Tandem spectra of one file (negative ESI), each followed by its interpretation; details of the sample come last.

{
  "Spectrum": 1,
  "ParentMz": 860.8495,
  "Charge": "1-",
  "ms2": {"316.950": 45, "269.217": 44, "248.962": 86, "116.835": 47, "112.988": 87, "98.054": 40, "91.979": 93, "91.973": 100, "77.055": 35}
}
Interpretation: Reads as salt cluster ion (C13H13O26Na12-). RT = 1889 s Energy setting: 27.5.

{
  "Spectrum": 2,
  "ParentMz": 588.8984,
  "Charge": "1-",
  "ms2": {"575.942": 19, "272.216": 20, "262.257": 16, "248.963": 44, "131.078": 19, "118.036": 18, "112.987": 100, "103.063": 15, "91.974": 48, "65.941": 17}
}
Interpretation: Reads as inorganic or metal-containing ion. RT = 1897 s Energy setting: 27.5.

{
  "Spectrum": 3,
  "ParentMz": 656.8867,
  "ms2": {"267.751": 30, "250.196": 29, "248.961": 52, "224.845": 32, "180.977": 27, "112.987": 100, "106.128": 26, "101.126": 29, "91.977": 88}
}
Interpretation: Reads as inorganic or metal-containing ion. RT = 1902 s Energy setting: 27.5.

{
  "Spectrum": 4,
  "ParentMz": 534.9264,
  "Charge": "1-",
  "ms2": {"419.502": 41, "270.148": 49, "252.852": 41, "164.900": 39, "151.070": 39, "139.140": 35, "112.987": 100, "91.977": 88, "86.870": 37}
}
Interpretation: Reads as inorganic or metal-containing ion. RT = 1904 s Energy setting: 27.5.

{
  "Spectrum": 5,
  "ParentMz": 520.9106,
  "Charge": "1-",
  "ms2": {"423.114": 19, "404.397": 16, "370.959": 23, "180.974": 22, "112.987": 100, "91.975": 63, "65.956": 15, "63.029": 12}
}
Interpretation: Reads as inorganic or metal-containing ion. RT = 1910 s Energy setting: 27.5.

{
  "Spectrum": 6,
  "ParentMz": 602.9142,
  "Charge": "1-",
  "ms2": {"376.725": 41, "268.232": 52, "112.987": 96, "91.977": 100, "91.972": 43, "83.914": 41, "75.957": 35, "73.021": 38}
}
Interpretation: Reads as inorganic or metal-containing ion. RT = 1913 s Energy setting: 27.5.

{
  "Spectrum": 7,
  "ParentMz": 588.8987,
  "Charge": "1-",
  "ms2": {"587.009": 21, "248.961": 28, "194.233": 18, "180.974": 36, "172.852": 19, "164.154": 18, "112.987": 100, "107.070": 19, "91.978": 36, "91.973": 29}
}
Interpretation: Reads as inorganic or metal-containing ion. RT = 1918 s Energy setting: 27.5.

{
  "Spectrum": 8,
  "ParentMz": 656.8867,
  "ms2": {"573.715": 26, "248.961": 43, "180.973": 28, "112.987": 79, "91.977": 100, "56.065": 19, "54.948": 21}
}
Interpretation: Reads as inorganic or metal-containing ion. RT = 1924 s Energy setting: 27.5.

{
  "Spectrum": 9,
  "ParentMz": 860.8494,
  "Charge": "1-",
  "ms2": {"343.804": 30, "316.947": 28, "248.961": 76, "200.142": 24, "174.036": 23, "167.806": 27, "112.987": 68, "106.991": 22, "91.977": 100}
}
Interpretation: Reads as salt cluster ion (C13H13O26Na12-). RT = 1924 s Energy setting: 27.5.

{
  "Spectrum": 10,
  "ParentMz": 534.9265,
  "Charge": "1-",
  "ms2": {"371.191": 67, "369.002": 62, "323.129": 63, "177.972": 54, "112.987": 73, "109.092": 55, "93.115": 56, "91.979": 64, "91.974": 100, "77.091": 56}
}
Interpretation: Reads as inorganic or metal-containing ion. A better scan would help confirm this. RT = 1925 s Energy setting: 27.5.

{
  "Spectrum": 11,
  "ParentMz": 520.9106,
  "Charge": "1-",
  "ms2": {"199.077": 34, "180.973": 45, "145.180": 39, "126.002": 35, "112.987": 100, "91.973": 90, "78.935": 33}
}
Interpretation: Reads as inorganic or metal-containing ion. RT = 1932 s Energy setting: 27.5.

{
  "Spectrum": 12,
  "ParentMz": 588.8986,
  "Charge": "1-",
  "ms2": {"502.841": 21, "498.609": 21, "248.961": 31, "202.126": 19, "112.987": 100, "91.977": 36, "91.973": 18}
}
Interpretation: Reads as inorganic or metal-containing ion. RT = 1940 s Energy setting: 27.5.

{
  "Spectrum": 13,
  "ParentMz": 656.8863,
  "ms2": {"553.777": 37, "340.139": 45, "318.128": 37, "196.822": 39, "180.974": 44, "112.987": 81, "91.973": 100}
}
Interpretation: Reads as inorganic or metal-containing ion. RT = 1944 s Energy setting: 27.5.

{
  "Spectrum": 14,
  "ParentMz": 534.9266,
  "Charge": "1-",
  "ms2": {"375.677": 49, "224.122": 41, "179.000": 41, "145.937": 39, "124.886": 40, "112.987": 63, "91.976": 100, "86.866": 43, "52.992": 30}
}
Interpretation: Reads as inorganic or metal-containing ion. RT = 1951 s Energy setting: 27.5.

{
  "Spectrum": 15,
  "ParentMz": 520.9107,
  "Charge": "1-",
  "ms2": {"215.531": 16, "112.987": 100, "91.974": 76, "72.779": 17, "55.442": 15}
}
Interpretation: Reads as inorganic or metal-containing ion. A better scan would help confirm this. RT = 1953 s Energy setting: 27.5.

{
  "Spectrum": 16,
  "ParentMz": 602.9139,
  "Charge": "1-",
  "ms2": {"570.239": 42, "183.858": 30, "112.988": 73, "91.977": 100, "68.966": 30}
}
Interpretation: Reads as inorganic or metal-containing ion. RT = 1955 s Energy setting: 27.5.

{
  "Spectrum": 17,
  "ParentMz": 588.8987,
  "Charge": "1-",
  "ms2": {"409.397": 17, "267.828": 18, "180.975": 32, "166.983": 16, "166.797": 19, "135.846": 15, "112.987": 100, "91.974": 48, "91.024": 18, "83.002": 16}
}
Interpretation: Reads as inorganic or metal-containing ion. RT = 1962 s Energy setting: 27.5.

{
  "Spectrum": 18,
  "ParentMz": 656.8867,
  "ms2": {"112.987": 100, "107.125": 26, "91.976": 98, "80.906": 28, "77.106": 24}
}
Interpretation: Reads as inorganic or metal-containing ion. RT = 1966 s Energy setting: 27.5.

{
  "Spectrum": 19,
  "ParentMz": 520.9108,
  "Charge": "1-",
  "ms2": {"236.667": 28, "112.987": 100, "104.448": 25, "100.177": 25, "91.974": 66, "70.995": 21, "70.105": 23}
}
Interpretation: Reads as inorganic or metal-containing ion. A better scan would help confirm this. RT = 1975 s Energy setting: 27.5.

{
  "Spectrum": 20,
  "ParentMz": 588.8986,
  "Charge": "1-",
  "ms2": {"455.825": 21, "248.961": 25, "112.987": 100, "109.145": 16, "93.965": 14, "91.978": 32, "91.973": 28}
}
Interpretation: Reads as inorganic or metal-containing ion. RT = 1983 s Energy setting: 27.5.

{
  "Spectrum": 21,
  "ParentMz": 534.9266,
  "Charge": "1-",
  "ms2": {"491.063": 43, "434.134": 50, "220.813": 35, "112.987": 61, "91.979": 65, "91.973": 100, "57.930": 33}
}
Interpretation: Reads as inorganic or metal-containing ion. RT = 1983 s Energy setting: 27.5.

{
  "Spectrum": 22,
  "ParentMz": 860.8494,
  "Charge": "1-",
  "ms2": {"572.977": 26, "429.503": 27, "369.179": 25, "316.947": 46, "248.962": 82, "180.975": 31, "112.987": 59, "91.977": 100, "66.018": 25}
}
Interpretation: Reads as salt cluster ion (C13H13O26Na12-). RT = 1983 s Energy setting: 27.5.

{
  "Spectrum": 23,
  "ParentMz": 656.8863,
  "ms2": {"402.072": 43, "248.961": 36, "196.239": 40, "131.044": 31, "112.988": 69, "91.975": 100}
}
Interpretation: Reads as inorganic or metal-containing ion. RT = 1987 s Energy setting: 27.5.

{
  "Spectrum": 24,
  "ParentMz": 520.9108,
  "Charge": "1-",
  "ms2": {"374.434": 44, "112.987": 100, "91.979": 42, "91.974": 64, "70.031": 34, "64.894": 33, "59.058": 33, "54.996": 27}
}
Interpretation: Reads as inorganic or metal-containing ion. A better scan would help confirm this. RT = 1996 s Energy setting: 27.5.

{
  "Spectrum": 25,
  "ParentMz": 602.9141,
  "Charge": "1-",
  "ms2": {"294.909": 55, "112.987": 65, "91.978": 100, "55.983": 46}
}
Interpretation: Reads as inorganic or metal-containing ion. RT = 1997 s Energy setting: 27.5.

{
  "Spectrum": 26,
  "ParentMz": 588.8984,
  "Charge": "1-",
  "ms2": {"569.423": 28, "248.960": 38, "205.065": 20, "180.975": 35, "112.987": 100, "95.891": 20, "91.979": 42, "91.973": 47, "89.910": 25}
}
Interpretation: Reads as inorganic or metal-containing ion. RT = 2004 s Energy setting: 27.5.

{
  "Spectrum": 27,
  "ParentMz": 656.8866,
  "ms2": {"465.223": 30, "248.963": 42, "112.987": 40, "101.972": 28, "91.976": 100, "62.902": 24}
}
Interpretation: Reads as inorganic or metal-containing ion. RT = 2008 s Energy setting: 27.5.

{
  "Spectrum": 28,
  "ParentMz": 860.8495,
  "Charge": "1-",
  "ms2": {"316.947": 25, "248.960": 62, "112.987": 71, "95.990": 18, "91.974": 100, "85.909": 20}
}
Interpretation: Reads as salt cluster ion (C13H13O26Na12-). RT = 2011 s Energy setting: 27.5.

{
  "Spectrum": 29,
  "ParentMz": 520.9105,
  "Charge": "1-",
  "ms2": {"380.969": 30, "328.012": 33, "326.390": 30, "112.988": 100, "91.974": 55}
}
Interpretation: Reads as inorganic or metal-containing ion. RT = 2017 s Energy setting: 27.5.

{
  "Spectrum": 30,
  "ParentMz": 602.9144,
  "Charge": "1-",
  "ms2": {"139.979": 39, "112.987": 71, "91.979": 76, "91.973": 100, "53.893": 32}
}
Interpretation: Reads as inorganic or metal-containing ion. RT = 2019 s Energy setting: 27.5.

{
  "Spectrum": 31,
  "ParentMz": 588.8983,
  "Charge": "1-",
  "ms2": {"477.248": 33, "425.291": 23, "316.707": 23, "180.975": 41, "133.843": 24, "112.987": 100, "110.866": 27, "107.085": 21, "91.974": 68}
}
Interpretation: Reads as inorganic or metal-containing ion. RT = 2026 s Energy setting: 27.5.

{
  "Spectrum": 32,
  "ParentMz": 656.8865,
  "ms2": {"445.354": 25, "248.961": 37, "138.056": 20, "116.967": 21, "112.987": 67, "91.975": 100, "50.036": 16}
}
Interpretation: Reads as inorganic or metal-containing ion. RT = 2030 s Energy setting: 27.5.

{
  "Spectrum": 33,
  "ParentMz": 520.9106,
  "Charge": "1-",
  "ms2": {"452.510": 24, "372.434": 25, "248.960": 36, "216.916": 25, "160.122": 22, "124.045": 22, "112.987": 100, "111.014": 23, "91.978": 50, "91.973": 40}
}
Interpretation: Reads as inorganic or metal-containing ion. RT = 2039 s Energy setting: 27.5.

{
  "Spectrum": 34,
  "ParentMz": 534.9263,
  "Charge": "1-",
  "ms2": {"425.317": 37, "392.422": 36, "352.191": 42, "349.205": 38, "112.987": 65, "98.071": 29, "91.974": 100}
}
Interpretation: Reads as inorganic or metal-containing ion. A better scan would help confirm this. RT = 2039 s Energy setting: 27.5.

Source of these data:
Acquired on: Thermo Q Exactive Orbitrap
Run details: run type: blank
Title: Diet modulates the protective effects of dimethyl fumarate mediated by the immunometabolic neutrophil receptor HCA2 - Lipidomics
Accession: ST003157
